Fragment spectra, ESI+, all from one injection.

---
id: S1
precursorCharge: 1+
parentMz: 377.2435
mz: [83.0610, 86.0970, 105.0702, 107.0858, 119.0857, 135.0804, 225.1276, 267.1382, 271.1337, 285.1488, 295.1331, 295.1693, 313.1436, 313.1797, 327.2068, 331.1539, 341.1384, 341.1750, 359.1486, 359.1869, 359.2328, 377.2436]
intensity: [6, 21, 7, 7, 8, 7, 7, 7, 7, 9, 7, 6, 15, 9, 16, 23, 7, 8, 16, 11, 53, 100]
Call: C21H33N2O4+; most likely C21H32N2O4 as [M+H]+. No structure assigned. Eluted at 383 s.

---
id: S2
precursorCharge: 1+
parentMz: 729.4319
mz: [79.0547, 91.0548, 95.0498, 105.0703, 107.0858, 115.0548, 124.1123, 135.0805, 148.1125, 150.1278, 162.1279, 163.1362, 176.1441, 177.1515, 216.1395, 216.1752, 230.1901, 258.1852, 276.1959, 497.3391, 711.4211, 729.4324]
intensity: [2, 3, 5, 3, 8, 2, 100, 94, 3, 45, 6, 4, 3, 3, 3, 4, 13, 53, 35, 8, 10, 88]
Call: Best ion formula, uncertain: C40H61N2O10+. Eluted at 382 s.
Fragment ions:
- 95.0498 C6H7O+
- 107.0858 C8H11+
- 124.1123 C8H14N+
- 135.0805 C9H11O+
- 150.1278 C10H16N+
- 162.1279 C11H16N+
- 230.1901 C16H24N+
- 258.1852 C17H24NO+
- 276.1959 C17H26NO2+
- 497.3391 C30H45N2O4+
- 729.4324 C40H61N2O10+ (precursor)

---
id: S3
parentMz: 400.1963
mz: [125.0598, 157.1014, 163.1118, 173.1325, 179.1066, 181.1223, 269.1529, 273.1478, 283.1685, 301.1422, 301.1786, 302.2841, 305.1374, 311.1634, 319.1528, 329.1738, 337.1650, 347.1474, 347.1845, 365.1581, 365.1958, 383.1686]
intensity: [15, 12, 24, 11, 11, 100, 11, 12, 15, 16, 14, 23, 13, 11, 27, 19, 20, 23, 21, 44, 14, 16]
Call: The ion is C19H30NO8+. A better scan would help confirm this. Eluted at 389 s.

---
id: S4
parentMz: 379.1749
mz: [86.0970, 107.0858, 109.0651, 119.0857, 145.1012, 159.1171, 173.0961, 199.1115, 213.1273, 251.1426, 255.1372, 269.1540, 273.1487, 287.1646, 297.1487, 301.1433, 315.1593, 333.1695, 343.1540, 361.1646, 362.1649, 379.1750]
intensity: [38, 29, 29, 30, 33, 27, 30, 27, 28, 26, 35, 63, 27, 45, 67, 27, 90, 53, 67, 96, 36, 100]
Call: Mass differences fit H2O to 361.1646, 2 H2O to 343.1540, CH2O2 to 333.1695, CH2O2 + H2O to 315.1593. Low-mass fragments fit 119.0857 C9H11+, 109.0651 C7H9O+, 107.0858 C8H11+, 86.0970 C5H12N+. Formula: undetermined. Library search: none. Eluted at 383 s.

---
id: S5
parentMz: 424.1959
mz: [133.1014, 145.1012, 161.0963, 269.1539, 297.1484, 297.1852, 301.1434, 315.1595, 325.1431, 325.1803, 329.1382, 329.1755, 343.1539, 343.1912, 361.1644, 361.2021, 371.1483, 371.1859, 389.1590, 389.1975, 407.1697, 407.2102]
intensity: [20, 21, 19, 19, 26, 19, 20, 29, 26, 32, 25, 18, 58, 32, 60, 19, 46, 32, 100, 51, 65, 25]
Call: C21H30NO8+; most likely C21H26O8 as [M+NH4]+. No structure assigned. Eluted at 390 s.

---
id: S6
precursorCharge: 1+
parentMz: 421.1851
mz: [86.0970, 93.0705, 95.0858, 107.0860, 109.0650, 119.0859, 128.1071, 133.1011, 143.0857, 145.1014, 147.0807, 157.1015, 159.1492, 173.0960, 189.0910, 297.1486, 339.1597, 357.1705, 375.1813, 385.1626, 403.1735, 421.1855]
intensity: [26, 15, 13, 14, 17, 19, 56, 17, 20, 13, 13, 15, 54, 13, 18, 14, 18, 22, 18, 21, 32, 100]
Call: Mass differences fit CH2O2 to 375.1813, CH2O2 + H2O to 357.1705. Low-mass fragments fit 159.1492 C8H19N2O+, 157.1015 C12H13+, 143.0857 C11H11+, 128.1071 C7H14NO+, 119.0859 C9H11+, 109.0650 C7H9O+, 107.0860 C8H11+, 95.0858 C7H11+, 93.0705 C7H9+, 86.0970 C5H12N+. Formula: undetermined. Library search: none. Eluted at 386 s.

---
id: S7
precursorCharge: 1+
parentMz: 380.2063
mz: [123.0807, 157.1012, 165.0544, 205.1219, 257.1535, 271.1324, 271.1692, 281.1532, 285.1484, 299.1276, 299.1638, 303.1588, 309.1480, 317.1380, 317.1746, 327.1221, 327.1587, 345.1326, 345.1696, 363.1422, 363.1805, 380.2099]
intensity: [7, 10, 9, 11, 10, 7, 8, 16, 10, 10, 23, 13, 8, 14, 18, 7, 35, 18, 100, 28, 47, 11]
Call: C20H30NO6+; most likely C20H26O6 as [M+NH4]+. No structure assigned. Eluted at 388 s.

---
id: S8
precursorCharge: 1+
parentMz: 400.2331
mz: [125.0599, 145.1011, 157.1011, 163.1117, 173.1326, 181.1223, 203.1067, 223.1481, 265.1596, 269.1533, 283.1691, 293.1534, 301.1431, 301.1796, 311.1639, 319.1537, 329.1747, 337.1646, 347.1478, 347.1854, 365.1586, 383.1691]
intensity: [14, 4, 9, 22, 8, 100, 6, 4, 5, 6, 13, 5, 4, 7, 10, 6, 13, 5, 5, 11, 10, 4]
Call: Best ion formula, uncertain: C20H34NO7+. Another ion of the same compound would help confirm this. Eluted at 387 s.
Fragment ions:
- 125.0599 C7H9O2+
- 157.1011 C12H13+
- 163.1117 C11H15O+
- 173.1326 C13H17+
- 181.1223 C11H17O2+
- 203.1067 C13H15O2+
- 223.1481 C17H19+
- 265.1596 C19H21O+
- 329.1747 C20H25O4+ (loss of H9NO3)
- 337.1646 C18H25O6+ (loss of C2H9NO)
- 347.1854 C20H27O5+ (loss of 2 H2O + NH3)

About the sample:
Source given for the study: environmental samples
Instrument: Q Exactive
Preparation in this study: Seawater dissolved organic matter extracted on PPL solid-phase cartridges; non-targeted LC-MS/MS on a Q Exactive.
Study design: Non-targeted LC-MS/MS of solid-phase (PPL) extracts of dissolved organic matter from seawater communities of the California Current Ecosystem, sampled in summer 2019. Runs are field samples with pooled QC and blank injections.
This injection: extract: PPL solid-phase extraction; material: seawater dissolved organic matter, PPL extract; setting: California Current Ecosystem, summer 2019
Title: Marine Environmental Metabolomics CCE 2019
